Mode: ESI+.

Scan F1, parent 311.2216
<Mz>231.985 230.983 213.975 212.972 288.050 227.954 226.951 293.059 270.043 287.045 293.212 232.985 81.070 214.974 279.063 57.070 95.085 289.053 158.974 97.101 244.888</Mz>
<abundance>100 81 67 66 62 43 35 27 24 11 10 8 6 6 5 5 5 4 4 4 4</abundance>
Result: Composition C18H31O4+; not identified further. This scan alone may not settle the call. Much of the strong signal is not assigned to this ion. RT 13 s.

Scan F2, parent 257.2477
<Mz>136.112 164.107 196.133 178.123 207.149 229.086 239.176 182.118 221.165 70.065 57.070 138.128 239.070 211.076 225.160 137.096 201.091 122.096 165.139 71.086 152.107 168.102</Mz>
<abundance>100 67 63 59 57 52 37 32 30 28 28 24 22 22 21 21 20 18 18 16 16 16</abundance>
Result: Low-mass fragments fit 71.086 C5H11+, 57.070 C4H9+. RT 14 s.

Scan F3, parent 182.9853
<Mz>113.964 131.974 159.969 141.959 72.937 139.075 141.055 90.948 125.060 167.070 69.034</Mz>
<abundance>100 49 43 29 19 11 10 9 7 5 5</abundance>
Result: Reads as inorganic or metal-containing ion. RT 14 s.

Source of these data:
Organism: Alternaria
Mass spectrometer: Q Exactive
Study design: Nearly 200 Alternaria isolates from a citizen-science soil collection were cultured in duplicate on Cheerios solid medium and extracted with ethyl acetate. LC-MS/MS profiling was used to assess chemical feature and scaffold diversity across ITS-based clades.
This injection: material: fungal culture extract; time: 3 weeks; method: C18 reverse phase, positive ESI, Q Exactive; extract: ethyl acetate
Title: Chemical and Genetic Fungal Diversity
Repository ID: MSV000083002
